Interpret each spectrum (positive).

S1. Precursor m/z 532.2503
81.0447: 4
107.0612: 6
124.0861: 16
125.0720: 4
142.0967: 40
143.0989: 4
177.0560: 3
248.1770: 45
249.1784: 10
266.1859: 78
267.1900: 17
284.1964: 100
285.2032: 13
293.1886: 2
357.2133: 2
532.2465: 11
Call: Ion formula probably C23H38N3O11+. Retention 170 s.
Peak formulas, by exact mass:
- 107.0612 C6H7N2+
- 124.0861 C6H10N3+
- 142.0967 C6H12N3O+
- 248.1770 C16H24O2+•
- 266.1859 C14H24N3O2+
- 284.1964 C14H26N3O3+
- 532.2465 C23H38N3O11+ (precursor)

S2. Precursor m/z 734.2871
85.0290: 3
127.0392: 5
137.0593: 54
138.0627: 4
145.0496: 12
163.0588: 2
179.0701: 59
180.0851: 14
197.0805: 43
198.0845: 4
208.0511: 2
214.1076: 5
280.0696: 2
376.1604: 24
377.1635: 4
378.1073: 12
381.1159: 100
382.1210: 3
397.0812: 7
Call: Likely formula C16H22O9 ([2M+NH4]+, ion C32H48NO18+). This ion alone may not settle the call. Retention 146 s.
Peak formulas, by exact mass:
- 127.0392 C6H7O3+
- 137.0593 C8H9O2+
- 145.0496 C6H9O4+
- 179.0701 C10H11O3+
- 197.0805 C10H13O4+
- 214.1076 C10H16NO4+
- 376.1604 C16H26NO9+
- 381.1159 C28H15NO+•
- 397.0812 C10H21O16+

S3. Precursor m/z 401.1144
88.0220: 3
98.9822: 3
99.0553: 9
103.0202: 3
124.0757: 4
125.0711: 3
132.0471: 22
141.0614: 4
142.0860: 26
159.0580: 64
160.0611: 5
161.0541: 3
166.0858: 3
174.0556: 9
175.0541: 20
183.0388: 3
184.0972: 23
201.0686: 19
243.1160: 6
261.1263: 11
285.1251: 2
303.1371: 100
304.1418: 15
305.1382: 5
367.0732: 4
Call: Tentatively S-acetylphosphopantotheine, CC(=O)SCCNC(=O)CCNC(=O)C(O)C(C)(C)COP(=O)(O)O (C13H25N2O8PS, [M+H]+). Class: Carboxylic acids and derivatives. Retention 87 s.
Peak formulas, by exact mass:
- 99.0553 C4H7N2O+
- 132.0471 C5H10NOS+
- 142.0860 C7H12NO2+
- 159.0580 C6H11N2OS+
- 174.0556 C10H8NO2+
- 175.0541 C6H11N2O2S+
- 184.0972 C9H14NO3+
- 201.0686 C8H13N2O2S+
- 243.1160 C11H19N2O2S+
- 261.1263 C11H21N2O3S+
- 303.1371 C13H23N2O4S+ (loss of H3PO4)
Ranked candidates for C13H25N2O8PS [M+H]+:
- S-acetylphosphopantotheine, CC(=O)SCCNC(=O)CCNC(=O)C(O)C(C)(C)COP(=O)(O)O 69%
- none of these 31%

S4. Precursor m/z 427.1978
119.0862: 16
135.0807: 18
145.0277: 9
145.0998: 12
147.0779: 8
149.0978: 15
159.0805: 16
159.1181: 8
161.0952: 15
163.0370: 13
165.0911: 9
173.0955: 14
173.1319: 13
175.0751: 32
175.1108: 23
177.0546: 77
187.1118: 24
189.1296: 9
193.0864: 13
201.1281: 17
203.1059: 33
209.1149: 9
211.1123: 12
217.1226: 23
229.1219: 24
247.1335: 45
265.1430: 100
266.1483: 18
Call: Ion formula probably C21H31O9+. This scan alone may not settle the call. Retention 115 s.
Peak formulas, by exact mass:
- 119.0862 C9H11+
- 135.0807 C9H11O+
- 145.0277 C9H5O2+
- 159.0805 C11H11O+
- 161.0952 C11H13O+
- 165.0911 C10H13O2+
- 173.0955 C12H13O+
- 173.1319 C13H17+
- 175.0751 C11H11O2+
- 175.1108 C12H15O+
- 177.0546 C10H9O3+
- 187.1118 C13H15O+
- 193.0864 C11H13O3+
- 201.1281 C14H17O+
- 203.1059 C13H15O2+
- 211.1123 C15H15O+
- 217.1226 C14H17O2+
- 229.1219 C15H17O2+
- 247.1335 C15H19O3+
- 265.1430 C15H21O4+

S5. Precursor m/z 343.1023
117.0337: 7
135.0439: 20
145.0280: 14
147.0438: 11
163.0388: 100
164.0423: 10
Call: [M+H]+ of C15H18O9; a weak lead is Caffeic acid hexoside, O=C(C=Cc1ccc(O)c(O)c1)OC1OC(CO)C(O)C(O)C1O or something close to it. Class: Cinnamic acids and derivatives. Retention 109 s.
Peak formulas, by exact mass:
- 117.0337 C8H5O+
- 135.0439 C8H7O2+
- 145.0280 C9H5O2+
- 147.0438 C9H7O2+
- 163.0388 C9H7O3+
Ranked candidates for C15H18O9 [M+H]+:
- Caffeic acid hexoside, O=C(C=Cc1ccc(O)c(O)c1)OC1OC(CO)C(O)C(O)C1O 60%
- Caffeic acid 3-glucoside, O=C(O)C=Cc1ccc(O)c(OC2OC(CO)C(O)C(O)C2O)c1 4%
- none of these 36%

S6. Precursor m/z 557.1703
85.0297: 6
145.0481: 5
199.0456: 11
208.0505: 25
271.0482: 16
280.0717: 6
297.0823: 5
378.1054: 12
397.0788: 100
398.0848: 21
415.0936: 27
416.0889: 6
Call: Ranked ion formulas (unconfirmed): C26H29N4O8S+ 0.08. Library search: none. Retention 149 s.

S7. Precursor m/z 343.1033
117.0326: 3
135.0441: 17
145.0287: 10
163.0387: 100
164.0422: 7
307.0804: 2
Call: [M+H]+ of C15H18O9; a weak lead is Caffeic acid hexoside, O=C(C=Cc1ccc(O)c(O)c1)OC1OC(CO)C(O)C(O)C1O or something close to it. Class: Cinnamic acids and derivatives. Retention 79 s.
Peak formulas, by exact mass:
- 135.0441 C8H7O2+
- 145.0287 C9H5O2+
- 163.0387 C9H7O3+
Ranked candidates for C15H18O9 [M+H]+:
- Caffeic acid hexoside, O=C(C=Cc1ccc(O)c(O)c1)OC1OC(CO)C(O)C(O)C1O 60%
- Caffeic acid 3-glucoside, O=C(O)C=Cc1ccc(O)c(OC2OC(CO)C(O)C(O)C2O)c1 4%
- none of these 36%

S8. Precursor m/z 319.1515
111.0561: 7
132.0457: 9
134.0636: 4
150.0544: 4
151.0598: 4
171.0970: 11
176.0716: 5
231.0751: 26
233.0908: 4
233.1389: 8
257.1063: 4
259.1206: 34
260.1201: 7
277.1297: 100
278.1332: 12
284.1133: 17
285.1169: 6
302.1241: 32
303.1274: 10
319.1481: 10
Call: Mass differences fit NH3 to 302.1241, H2O + NH3 to 284.1133. No formula scored well. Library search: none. Retention 121 s.

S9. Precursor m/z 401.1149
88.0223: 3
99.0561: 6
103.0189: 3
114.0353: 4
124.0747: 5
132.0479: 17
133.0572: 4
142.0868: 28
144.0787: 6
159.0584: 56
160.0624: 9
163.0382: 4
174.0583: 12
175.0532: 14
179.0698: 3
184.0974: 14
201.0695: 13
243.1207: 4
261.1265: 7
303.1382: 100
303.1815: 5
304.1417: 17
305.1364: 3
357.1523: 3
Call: Tentatively S-acetylphosphopantotheine, CC(=O)SCCNC(=O)CCNC(=O)C(O)C(C)(C)COP(=O)(O)O (C13H25N2O8PS, [M+H]+). Class: Carboxylic acids and derivatives. Retention 82 s.
Peak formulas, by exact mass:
- 99.0561 C4H7N2O+
- 124.0747 C7H10NO+
- 132.0479 C5H10NOS+
- 142.0868 C7H12NO2+
- 159.0584 C6H11N2OS+
- 174.0583 C7H12NO2S+
- 175.0532 C6H11N2O2S+
- 184.0974 C9H14NO3+
- 201.0695 C8H13N2O2S+
- 261.1265 C11H21N2O3S+
- 303.1382 C13H23N2O4S+ (loss of H3PO4)
Ranked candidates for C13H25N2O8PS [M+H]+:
- S-acetylphosphopantotheine, CC(=O)SCCNC(=O)CCNC(=O)C(O)C(C)(C)COP(=O)(O)O 68%
- none of these 32%

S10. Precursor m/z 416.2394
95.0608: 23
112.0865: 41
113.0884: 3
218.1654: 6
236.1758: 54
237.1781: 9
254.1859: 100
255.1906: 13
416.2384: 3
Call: Likely formula C19H33N3O7 ([M+H]+, ion C19H34N3O7+). Retention 78 s.
Peak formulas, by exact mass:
- 95.0608 C5H7N2+
- 112.0865 C5H10N3+
- 218.1654 C13H20N3+
- 236.1758 C13H22N3O+
- 254.1859 C13H24N3O2+
- 416.2384 C19H34N3O7+ (precursor)

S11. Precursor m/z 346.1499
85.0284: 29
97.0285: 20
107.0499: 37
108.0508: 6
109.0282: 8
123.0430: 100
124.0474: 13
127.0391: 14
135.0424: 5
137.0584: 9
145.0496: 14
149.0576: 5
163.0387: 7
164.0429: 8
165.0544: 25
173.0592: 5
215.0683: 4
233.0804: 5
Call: Low-mass fragments fit 145.0496 C6H9O4+, 127.0391 C6H7O3+, 109.0282 C6H5O2+, 97.0285 C5H5O2+, 85.0284 C4H5O2+. No formula scored well. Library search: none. Retention 86 s.

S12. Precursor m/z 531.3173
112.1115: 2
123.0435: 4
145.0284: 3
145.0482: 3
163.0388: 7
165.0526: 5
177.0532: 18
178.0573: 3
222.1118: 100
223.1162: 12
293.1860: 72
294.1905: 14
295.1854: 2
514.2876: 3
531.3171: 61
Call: [M+H]+ of C28H42N4O6, probably Kukoamine A, O=C(CCc1ccc(O)c(O)c1)NCCCNCCCCNCCCNC(=O)CCc1ccc(O)c(O)c1. Class: Phenols. Retention 108 s.
Peak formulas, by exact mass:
- 123.0435 C7H7O2+
- 163.0388 C9H7O3+
- 177.0532 C8H7N3O2+•
- 222.1118 C12H16NO3+
- 293.1860 C16H25N2O3+
- 531.3171 C28H43N4O6+ (precursor)
Ranked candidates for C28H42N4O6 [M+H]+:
- Kukoamine A, O=C(CCc1ccc(O)c(O)c1)NCCCNCCCCNCCCNC(=O)CCc1ccc(O)c(O)c1 82%
- Kukoamine B, NCCCN(CCCCNCCCNC(=O)CCc1ccc(O)c(O)c1)C(=O)CCc1ccc(O)c(O)c1 14%
- none of these 4%

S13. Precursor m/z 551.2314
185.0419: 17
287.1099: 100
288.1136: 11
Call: Ion formula probably C22H40NaO14+. Retention 105 s.
Peak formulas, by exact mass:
- 185.0419 C6H10NaO5+
- 287.1099 C11H20NaO7+

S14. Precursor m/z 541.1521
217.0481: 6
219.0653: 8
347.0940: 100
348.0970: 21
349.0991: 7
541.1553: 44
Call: Ion formula probably C22H30NaO14+. Retention 165 s.
Peak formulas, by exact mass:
- 219.0653 C12H11O4+
- 347.0940 C12H20NaO10+
- 541.1553 C22H30NaO14+ (precursor)
Ranked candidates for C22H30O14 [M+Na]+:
- 6'-O-beta-D-Glucosylgentiopicroside, C=CC1C2=CCOC(=O)C2=COC1OC1OC(COC2OC(CO)C(O)C(O)C2O)C(O)C(O)C1O 6%
- 4'-O-Glucopyranosylgentiopicroside, C=CC1C2=CCOC(=O)C2=COC1OC1OC(CO)C(OC2OC(CO)C(O)C(O)C2O)C(O)C1O 5%
- none of these 89%

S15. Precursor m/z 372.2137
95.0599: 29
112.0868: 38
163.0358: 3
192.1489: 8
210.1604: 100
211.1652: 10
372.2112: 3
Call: Likely formula C17H29N3O6 ([M+H]+, ion C17H30N3O6+). Retention 101 s.
Peak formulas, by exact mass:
- 95.0599 C5H7N2+
- 112.0868 C5H10N3+
- 192.1489 C11H18N3+
- 210.1604 C11H20N3O+
- 372.2112 C17H30N3O6+ (precursor)
Ranked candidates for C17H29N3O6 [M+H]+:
- CCCCCC(=O)NCCc1cncn1C1OC(CO)C(O)C(O)C1O (in silico) 13%
- none of these 87%

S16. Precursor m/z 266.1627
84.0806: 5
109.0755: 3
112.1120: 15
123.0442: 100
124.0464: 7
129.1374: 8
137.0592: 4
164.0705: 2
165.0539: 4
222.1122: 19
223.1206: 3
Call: Low-mass fragments fit 112.1120 C7H14N+, 84.0806 C5H10N+. No formula scored well. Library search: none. Retention 103 s.

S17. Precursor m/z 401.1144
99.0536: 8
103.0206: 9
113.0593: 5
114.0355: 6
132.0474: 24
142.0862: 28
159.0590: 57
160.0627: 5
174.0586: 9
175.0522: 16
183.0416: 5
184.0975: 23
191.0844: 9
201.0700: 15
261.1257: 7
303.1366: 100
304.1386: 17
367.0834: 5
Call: Tentatively S-acetylphosphopantotheine, CC(=O)SCCNC(=O)CCNC(=O)C(O)C(C)(C)COP(=O)(O)O (C13H25N2O8PS, [M+H]+). Class: Carboxylic acids and derivatives. Retention 88 s.
Peak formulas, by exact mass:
- 103.0206 C4H7OS+
- 113.0593 C6H9O2+
- 132.0474 C5H10NOS+
- 142.0862 C7H12NO2+
- 159.0590 C6H11N2OS+
- 174.0586 C7H12NO2S+
- 175.0522 C7H12O3P+
- 183.0416 C5H12O5P+
- 184.0975 C9H14NO3+
- 191.0844 C7H15N2O2S+
- 303.1366 C13H23N2O4S+ (loss of H3PO4)
Ranked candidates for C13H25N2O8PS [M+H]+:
- S-acetylphosphopantotheine, CC(=O)SCCNC(=O)CCNC(=O)C(O)C(C)(C)COP(=O)(O)O 68%
- none of these 32%

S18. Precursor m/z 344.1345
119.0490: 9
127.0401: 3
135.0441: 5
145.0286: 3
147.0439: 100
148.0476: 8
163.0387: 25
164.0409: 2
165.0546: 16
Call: [M+NH4]+ of C15H18O8; a weak lead is Coumaroyl Hexoside, O=C(C=Cc1ccc(O)cc1)OC1OC(CO)C(O)C(O)C1O or something close to it. Class: Cinnamic acids and derivatives. Retention 113 s.
Peak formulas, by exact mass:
- 119.0490 C8H7O+
- 135.0441 C8H7O2+
- 147.0439 C9H7O2+
- 163.0387 C9H7O3+
- 165.0546 C9H9O3+
Ranked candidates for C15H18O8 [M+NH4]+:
- Coumaroyl Hexoside, O=C(C=Cc1ccc(O)cc1)OC1OC(CO)C(O)C(O)C1O 56%
- O=C(C=Cc1ccccc1O)OC1OC(CO)C(O)C(O)C1O 5%
- O=C(C=Cc1ccc(O)cc1)OCC1OC(O)C(O)C(O)C1O 4%
- O=C(O)C=Cc1ccc(OC2OC(CO)C(O)C(O)C2O)cc1 4%
- none of these 31%

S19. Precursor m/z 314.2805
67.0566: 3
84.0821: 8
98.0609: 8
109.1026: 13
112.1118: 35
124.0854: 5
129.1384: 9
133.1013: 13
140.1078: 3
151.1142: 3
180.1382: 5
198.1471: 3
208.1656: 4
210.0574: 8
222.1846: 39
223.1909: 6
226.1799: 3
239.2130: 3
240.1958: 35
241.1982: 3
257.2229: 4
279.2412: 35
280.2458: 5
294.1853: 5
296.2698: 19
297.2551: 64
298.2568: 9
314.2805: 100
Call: Mass differences fit H2O to 296.2698. Low-mass fragments fit 129.1384 C7H17N2+, 112.1118 C7H14N+. No formula scored well. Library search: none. Retention 110 s.

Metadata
Species: Solanum lycopersicum
MS platform: maXis
Treatment: fresh
Setting: Grocery Store
Method: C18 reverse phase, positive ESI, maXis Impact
Extract: ethanol-water (19:1)
Organic: yes
Strain: cherry tomato
Material: tomato fruit
Time: day 4
Title: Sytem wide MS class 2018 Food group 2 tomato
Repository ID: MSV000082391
